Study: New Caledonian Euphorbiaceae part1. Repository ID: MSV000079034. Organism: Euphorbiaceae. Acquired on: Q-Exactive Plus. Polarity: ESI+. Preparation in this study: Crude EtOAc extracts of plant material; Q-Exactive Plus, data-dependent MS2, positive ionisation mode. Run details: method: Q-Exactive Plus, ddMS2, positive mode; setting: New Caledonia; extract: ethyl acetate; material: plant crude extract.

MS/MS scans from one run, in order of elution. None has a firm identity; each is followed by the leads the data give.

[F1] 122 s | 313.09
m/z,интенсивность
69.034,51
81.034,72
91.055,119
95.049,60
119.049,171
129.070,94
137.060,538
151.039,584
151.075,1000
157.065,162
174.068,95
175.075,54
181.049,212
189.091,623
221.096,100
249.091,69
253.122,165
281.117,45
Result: By mass alone: 129.070 C10H9+, 95.049 C6H7O+, 91.055 C7H7+, 81.034 C5H5O+, 69.034 C4H5O+.

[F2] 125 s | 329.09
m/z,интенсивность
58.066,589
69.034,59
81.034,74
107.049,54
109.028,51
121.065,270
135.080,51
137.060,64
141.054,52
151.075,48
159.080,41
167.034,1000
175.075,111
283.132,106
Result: By mass alone: 121.065 C8H9O+, 109.028 C6H5O2+, 107.049 C7H7O+, 81.034 C5H5O+, 69.034 C4H5O+, 58.066 C3H8N+.

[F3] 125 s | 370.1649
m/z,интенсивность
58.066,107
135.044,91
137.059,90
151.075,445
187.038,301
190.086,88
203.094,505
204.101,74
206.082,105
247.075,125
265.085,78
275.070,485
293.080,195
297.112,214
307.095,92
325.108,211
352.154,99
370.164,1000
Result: By mass alone: 58.066 C3H8N+.

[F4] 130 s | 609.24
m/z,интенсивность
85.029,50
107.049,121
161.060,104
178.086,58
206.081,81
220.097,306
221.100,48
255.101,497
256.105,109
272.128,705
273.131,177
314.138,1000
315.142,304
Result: Ion formula probably C29H38NO13+. What was isolated is the M+1 isotope of that ion.

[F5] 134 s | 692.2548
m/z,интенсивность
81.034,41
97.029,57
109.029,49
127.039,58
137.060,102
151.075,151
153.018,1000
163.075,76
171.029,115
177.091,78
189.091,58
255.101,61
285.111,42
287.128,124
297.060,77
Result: By mass alone: 127.039 C6H7O3+, 97.029 C5H5O2+.

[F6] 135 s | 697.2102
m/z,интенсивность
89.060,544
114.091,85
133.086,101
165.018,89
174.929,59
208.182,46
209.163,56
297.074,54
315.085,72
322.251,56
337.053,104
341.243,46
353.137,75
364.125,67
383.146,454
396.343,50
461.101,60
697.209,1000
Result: By mass alone: 133.086 C6H13O3+, 114.091 C6H12NO+, 89.060 C4H9O2+.

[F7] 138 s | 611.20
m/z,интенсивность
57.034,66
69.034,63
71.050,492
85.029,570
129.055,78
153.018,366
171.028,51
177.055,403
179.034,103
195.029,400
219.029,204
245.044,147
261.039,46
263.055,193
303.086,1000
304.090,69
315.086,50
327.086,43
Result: By mass alone: 129.055 C6H9O3+, 85.029 C4H5O2+, 71.050 C4H7O+, 69.034 C4H5O+, 57.034 C3H5O+.

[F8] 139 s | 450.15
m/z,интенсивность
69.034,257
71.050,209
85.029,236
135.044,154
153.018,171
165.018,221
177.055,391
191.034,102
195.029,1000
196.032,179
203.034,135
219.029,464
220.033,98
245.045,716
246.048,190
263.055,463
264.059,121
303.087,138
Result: By mass alone: 85.029 C4H5O2+, 71.050 C4H7O+, 69.034 C4H5O+.

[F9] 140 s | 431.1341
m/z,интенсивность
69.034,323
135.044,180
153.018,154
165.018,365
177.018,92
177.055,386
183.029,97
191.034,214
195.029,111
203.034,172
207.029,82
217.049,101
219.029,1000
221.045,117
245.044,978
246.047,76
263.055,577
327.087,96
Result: By mass alone: 69.034 C4H5O+.

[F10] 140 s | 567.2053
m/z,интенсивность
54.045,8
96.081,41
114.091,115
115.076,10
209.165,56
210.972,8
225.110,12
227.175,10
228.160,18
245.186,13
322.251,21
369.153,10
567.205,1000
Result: By mass alone: 114.091 C6H12NO+, 96.081 C6H10N+.

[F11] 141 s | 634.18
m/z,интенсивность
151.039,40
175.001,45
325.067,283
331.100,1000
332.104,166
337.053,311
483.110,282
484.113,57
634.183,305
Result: Tentatively Hesperidin, COc1ccc(C2CC(=O)c3c(O)cc(OC4OC(COC5OC(C)C(O)C(O)C5O)C(O)C(O)C4O)cc3O2)cc1O or a related isomer (C28H34O15, [M+Na]+). What was isolated is the M+1 isotope of that ion.

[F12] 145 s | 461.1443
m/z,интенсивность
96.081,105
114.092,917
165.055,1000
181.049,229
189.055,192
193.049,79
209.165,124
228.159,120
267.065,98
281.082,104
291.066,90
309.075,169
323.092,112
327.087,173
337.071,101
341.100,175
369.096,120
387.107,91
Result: By mass alone: 114.092 C6H12NO+, 96.081 C6H10N+.

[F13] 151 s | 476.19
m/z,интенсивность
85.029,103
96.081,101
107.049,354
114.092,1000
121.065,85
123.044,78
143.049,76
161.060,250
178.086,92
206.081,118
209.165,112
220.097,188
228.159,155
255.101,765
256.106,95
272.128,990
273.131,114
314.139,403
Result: By mass alone: 123.044 C7H7O2+, 121.065 C8H9O+, 114.092 C6H12NO+, 107.049 C7H7O+, 96.081 C6H10N+, 85.029 C4H5O2+.

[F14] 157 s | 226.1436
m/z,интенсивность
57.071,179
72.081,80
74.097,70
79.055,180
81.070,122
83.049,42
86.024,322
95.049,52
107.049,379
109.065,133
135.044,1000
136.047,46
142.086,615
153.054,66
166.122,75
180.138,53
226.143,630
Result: By mass alone: 109.065 C7H9O+, 107.049 C7H7O+, 95.049 C6H7O+, 86.024 C3H4NO2+, 81.070 C6H9+, 79.055 C6H7+, 74.097 C4H12N+, 72.081 C4H10N+, 57.071 C4H9+.

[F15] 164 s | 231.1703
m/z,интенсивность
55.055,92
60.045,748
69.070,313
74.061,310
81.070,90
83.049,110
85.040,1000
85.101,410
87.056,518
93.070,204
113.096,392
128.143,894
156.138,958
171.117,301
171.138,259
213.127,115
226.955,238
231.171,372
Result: By mass alone: 171.138 C10H19O2+, 128.143 C8H18N+, 113.096 C7H13O+, 87.056 C3H7N2O+, 85.101 C6H13+, 85.040 C3H5N2O+, 83.049 C5H7O+, 81.070 C6H9+, 74.061 C3H8NO+, 69.070 C5H9+, 60.045 C2H6NO+.

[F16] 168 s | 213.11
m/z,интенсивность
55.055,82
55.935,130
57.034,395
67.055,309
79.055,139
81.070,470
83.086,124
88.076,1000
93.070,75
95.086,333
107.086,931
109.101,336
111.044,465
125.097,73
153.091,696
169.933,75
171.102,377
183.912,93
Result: By mass alone: 88.076 C4H10NO+, 83.086 C6H11+, 57.034 C3H5O+, 55.055 C4H7+.

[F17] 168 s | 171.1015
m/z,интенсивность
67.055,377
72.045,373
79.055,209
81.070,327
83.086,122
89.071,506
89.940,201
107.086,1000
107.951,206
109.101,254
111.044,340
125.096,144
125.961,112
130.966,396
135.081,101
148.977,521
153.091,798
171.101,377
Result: By mass alone: 125.096 C8H13O+, 111.044 C6H7O2+, 109.101 C8H13+, 107.086 C8H11+, 83.086 C6H11+, 81.070 C6H9+, 79.055 C6H7+, 67.055 C5H7+.

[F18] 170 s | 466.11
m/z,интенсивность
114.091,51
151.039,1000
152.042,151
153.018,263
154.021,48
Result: By mass alone: 114.091 C6H12NO+.

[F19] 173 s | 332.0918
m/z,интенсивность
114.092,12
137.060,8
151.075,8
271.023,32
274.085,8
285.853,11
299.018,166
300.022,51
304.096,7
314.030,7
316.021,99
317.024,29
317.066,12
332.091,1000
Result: By mass alone: 137.060 C8H9O2+, 114.092 C6H12NO+.

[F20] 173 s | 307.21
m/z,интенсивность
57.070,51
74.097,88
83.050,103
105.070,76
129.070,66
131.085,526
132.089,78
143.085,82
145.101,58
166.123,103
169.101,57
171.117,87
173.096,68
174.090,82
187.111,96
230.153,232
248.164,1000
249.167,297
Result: The ion is C18H28NO3+. What was isolated is the M+1 isotope of that ion.

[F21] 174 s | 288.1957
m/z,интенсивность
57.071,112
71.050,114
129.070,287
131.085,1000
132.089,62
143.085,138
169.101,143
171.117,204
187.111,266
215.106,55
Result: By mass alone: 171.117 C13H15+, 169.101 C13H13+, 143.085 C11H11+, 131.085 C10H11+, 129.070 C10H9+, 71.050 C4H7O+.

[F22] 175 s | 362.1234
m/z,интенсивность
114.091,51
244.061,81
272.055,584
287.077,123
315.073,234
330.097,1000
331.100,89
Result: By mass alone: 114.091 C6H12NO+.

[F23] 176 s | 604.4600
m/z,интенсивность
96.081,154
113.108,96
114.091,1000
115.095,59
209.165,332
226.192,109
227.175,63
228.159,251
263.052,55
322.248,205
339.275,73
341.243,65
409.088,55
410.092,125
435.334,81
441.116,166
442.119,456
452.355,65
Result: By mass alone: 114.091 C6H12NO+, 113.108 C6H13N2+, 96.081 C6H10N+.

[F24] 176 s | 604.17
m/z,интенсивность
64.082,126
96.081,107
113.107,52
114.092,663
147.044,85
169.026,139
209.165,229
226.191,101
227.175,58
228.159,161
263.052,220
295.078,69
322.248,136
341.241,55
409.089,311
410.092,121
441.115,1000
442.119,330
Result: By mass alone: 114.092 C6H12NO+, 113.107 C6H13N2+, 96.081 C6H10N+.

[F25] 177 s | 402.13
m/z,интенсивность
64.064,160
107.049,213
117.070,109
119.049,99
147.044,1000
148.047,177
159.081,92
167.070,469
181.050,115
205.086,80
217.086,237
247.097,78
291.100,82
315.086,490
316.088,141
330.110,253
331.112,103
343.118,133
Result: By mass alone: 117.070 C9H9+, 107.049 C7H7O+.
